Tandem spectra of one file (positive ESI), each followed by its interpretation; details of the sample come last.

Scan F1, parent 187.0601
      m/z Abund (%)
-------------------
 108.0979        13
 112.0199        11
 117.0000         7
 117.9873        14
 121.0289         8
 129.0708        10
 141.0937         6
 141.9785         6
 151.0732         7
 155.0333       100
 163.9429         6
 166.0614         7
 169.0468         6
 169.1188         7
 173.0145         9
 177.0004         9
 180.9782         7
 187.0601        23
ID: Ion C8H11O5+, likely [M+H]+ of C8H10O5; structure open. tR 99 s.
Possible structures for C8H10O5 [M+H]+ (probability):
- COC1OCC(O)C2OC(=O)C=C12 (0.17)
- methyl 5-hydroxy-4,5-dimethyl-2-oxofuran-3-carboxylate, COC(=O)C1=C(C)C(C)(O)OC1=O (0.07)
- not listed (0.76)
Peaks:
- 187.0601 C8H11O5+ precursor
- 155.0333 C7H7O4+ loss of CH4O
- 121.0289 C7H5O2+ loss of CH6O3

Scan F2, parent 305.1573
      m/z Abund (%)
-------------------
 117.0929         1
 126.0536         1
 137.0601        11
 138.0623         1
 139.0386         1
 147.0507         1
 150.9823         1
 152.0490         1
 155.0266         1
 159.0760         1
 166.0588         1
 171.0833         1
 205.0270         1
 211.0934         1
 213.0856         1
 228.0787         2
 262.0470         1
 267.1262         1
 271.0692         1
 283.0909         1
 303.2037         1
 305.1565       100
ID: Tentatively Hexaethylene glycol, OCCOCCOCCOCCOCCOCCO (C12H26O7, [M+Na]+). This ion alone may not settle the call. tR 106 s.
Peaks:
- 305.1565 C12H26NaO7+ precursor
- 139.0386 C7H7O3+ loss of C5H19NaO4
- 137.0601 C8H9O2+ loss of C4H17NaO5

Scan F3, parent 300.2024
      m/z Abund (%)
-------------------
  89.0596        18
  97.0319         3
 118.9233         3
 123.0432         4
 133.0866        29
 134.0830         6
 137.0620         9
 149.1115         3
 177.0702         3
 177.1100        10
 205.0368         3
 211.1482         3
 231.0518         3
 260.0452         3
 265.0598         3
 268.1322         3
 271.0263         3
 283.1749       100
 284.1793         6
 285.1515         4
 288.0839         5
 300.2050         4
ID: Tentatively Hexaethylene glycol, OCCOCCOCCOCCOCCOCCO (C12H26O7, [M+NH4]+). A better scan would help confirm this. tR 108 s.
Possible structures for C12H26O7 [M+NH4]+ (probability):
- Hexaethylene glycol, OCCOCCOCCOCCOCCOCCO (0.54)
- not listed (0.46)
Peaks:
- 283.1749 C12H27O7+ loss of NH3
- 133.0866 C6H13O3+ loss of C6H17NO4
- 123.0432 C7H7O2+ loss of C5H23NO5
- 89.0596 C4H9O2+

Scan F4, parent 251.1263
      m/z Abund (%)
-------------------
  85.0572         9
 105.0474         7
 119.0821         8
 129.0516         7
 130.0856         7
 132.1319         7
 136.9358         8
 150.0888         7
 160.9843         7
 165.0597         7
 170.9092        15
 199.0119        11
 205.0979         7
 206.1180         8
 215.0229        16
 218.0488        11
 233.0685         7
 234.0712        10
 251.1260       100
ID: Tentative composition C12H20NaO4+. A better scan would help confirm this. tR 114 s.

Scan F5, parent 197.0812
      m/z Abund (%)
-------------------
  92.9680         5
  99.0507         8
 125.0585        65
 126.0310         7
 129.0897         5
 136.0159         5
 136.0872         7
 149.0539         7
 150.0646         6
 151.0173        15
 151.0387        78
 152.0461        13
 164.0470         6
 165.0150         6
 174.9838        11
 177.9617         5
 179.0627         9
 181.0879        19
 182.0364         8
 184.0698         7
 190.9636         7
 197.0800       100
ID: Ion C10H13O4+, likely [M+H]+ of C10H12O4; structure open. tR 116 s.

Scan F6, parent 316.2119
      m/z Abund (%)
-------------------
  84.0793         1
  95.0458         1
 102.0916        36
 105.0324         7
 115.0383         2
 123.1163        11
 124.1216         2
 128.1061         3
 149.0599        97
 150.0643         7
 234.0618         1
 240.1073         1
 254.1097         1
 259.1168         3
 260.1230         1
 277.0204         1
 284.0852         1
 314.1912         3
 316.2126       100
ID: Ion C16H30NO5+, likely [M+H]+ of C16H29NO5; structure open. A better scan would help confirm this. tR 117 s.
Possible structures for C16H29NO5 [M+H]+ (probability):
- COC(=O)CCC(=O)OCCN1C(C)(C)CC(O)CC1(C)C (0.17)
- COC(=O)CCC(=O)OC1CC(C)(C)N(CCO)C(C)(C)C1 (in silico) (0.04)
- not listed (0.79)
Peaks:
- 316.2126 C16H30NO5+ precursor
- 149.0599 C9H9O2+ loss of C7H21NO3
- 123.1163 C9H15+ loss of C7H15NO5
- 105.0324 C7H5O+
- 102.0916 C5H12NO+

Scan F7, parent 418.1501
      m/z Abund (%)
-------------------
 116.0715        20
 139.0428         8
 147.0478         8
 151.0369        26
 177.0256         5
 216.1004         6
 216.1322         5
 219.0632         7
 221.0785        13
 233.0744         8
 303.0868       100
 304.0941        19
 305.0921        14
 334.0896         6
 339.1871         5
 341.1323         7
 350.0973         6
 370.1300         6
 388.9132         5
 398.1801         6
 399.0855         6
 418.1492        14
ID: Tentative composition C21H24NO8+. A better scan would help confirm this. tR 117 s.
Peaks:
- 418.1492 C21H24NO8+ precursor
- 370.1300 C20H20NO6+ loss of CH4O2
- 304.0941 C16H16O6+•
- 303.0868 C16H15O6+ loss of C5H9NO2
- 216.1004 C13H14NO2+

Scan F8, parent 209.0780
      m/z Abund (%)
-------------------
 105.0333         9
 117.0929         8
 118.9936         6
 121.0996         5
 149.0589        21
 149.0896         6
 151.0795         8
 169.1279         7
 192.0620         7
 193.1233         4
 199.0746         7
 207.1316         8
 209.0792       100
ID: Tentative composition C9H14NaO4+. A better scan would help confirm this. tR 118 s.

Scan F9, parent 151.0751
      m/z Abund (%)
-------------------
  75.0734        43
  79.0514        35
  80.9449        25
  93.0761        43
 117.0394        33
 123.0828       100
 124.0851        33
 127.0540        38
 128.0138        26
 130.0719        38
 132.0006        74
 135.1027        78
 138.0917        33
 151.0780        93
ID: Composition C9H11O2+; not identified further. A better scan would help confirm this. tR 121 s.

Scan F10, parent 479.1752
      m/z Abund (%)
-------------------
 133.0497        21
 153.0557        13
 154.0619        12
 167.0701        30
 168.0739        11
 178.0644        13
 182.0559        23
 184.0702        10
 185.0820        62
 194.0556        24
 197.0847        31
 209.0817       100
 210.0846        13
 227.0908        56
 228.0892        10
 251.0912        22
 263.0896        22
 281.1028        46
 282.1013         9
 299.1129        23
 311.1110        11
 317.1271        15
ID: [M+H]+ of C20H30O13; probably Kelampayoside A, COc1cc(OC2OC(COC3OCC(O)(CO)C3O)C(O)C(O)C2O)cc(OC)c1OC or a near isomer. Class: Organooxygen compounds. tR 122 s.
Possible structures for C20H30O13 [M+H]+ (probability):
- Kelampayoside A, COc1cc(OC2OC(COC3OCC(O)(CO)C3O)C(O)C(O)C2O)cc(OC)c1OC (0.24)
- COc1cc(OC2OC(COC3OCC(O)C(O)C3O)C(O)C(O)C2O)cc(OC)c1OC (0.03)
- not listed (0.73)
Peaks:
- 311.1110 C15H19O7+ loss of C5H12O6
- 299.1129 C14H19O7+ loss of C6H12O6
- 281.1028 C14H17O6+ loss of C6H14O7
- 263.0896 C14H15O5+
- 251.0912 C13H15O5+
- 227.0908 C11H15O5+
- 209.0817 C11H13O4+
- 167.0701 C9H11O3+
- 154.0619 C8H10O3+•
- 133.0497 C5H9O4+

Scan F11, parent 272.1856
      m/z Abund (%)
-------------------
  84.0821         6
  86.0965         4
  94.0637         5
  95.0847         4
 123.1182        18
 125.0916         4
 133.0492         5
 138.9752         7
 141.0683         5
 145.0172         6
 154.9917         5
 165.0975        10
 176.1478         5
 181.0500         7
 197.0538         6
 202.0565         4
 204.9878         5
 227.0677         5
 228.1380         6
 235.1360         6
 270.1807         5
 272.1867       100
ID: Tentative composition C14H26NO4+. A better scan would help confirm this. tR 125 s.

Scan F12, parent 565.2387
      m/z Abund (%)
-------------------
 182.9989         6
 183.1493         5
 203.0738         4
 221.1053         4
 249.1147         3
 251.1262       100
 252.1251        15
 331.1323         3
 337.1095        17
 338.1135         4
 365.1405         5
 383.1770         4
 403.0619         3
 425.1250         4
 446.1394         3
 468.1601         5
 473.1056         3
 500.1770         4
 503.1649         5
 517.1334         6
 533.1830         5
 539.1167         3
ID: Tentative composition C30H38NaO9+. A better scan would help confirm this. tR 125 s.
Possible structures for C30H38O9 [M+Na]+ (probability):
- 7-Deacetoxy-7-Oxokhivorin, CC(=O)OC1CC(OC(C)=O)C2(C)C(CC(=O)C3(C)C2CCC2(C)C(c4ccoc4)OC(=O)C4OC423)C1(C)C (0.16)
- not listed (0.84)
Peaks:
- 425.1250 C23H21O8+ loss of C7H17NaO

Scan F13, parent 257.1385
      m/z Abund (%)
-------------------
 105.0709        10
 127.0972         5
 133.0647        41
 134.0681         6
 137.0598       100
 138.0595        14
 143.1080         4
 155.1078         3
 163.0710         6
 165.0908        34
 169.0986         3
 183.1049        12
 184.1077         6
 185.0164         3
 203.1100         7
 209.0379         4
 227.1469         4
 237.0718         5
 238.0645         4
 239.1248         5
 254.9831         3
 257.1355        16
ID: Ion C13H21O5+, likely [M+H]+ of C13H20O5; structure open. A better scan would help confirm this. tR 126 s.
Peaks:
- 257.1355 C13H21O5+ precursor
- 165.0908 C10H13O2+ loss of C3H8O3
- 137.0598 C8H9O2+ loss of C5H12O3
- 133.0647 C9H9O+ loss of C4H12O4

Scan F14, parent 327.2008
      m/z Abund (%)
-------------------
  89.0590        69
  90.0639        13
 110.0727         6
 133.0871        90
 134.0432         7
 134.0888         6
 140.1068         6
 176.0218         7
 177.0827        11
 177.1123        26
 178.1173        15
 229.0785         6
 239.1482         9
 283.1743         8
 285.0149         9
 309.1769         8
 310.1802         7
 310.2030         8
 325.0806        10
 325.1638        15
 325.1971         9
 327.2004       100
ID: Composition C14H31O8+; not identified further. tR 126 s.

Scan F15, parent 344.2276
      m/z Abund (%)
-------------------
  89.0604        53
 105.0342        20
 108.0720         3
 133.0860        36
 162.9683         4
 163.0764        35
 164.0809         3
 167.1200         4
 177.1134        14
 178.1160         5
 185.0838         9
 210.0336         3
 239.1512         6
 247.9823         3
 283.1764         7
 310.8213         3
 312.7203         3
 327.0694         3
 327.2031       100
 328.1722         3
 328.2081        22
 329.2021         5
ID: Tentative composition C14H34NO8+. A better scan would help confirm this. tR 126 s.

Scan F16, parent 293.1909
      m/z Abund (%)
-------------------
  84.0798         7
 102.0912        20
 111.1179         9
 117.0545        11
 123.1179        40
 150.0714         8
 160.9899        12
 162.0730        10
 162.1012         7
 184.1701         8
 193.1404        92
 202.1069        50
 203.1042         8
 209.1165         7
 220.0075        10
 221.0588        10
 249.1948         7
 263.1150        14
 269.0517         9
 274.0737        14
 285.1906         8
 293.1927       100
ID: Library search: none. No confident formula. Fragments with one fitting formula: 117.0545 C5H9O3+, 84.0798 C5H10N+. tR 128 s.

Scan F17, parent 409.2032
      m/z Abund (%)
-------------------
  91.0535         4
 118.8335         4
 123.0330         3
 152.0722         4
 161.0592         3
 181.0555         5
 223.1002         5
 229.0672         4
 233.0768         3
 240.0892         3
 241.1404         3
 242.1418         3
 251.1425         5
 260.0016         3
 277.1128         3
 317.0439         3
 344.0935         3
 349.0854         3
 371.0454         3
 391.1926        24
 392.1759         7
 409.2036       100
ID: Tentative composition C23H26FN4O2+. tR 129 s.
Peaks:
- 409.2036 C23H26FN4O2+ precursor
- 392.1759 C23H23FN3O2+ loss of NH3
- 391.1926 C23H24FN4O+ loss of H2O
- 277.1128 C18H14FN2+ loss of C5H12N2O2
- 240.0892 C14H12N2O2+•
- 233.0768 C17H10F+ loss of C6H16N4O2
- 223.1002 C12H14FNO2+•
- 161.0592 C10H9O2+
- 91.0535 C7H7+

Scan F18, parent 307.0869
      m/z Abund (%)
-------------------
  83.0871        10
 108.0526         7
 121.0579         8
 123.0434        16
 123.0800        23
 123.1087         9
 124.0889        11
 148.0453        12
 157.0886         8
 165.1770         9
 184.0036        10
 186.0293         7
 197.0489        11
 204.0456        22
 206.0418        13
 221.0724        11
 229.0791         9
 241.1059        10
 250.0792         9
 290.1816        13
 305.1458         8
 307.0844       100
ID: Tentative composition C13H15N4O3S+. A better scan would help confirm this. tR 131 s.

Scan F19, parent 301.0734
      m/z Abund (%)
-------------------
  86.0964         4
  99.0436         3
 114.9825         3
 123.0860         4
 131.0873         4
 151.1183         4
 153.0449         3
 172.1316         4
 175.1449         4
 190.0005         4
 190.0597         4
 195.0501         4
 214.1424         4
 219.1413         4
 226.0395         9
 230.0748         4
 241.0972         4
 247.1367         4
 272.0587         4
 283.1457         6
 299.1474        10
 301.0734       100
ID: Tentative composition C16H14ClN2O2+. A better scan would help confirm this. tR 133 s.

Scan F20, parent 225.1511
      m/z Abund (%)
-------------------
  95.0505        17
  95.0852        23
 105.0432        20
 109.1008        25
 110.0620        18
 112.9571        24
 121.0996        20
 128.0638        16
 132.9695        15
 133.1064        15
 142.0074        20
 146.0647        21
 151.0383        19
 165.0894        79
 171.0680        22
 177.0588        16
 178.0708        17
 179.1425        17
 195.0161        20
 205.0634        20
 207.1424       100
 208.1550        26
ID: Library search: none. No confident formula. tR 134 s.

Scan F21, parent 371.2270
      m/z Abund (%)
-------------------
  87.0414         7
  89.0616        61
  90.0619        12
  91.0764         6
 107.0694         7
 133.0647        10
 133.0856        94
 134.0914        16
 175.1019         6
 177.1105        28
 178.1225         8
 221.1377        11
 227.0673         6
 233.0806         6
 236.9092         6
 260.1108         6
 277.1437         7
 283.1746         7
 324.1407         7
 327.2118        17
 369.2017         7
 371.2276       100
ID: Tentative composition C16H35O9+. tR 137 s.

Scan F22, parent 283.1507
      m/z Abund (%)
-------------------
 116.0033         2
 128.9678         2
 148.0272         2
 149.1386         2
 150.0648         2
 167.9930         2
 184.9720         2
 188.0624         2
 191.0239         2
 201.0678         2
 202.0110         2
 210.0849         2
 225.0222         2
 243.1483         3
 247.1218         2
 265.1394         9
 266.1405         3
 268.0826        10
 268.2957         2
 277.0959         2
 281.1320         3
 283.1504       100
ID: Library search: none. No confident formula. Neutral losses: H2O to 265.1394. Fragments with one fitting formula: 149.1386 C5H17N4O+. tR 138 s.

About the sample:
Sample origin: Homo sapiens
Instrument: maXis
Material: feces
Data set: Danone fermentation study
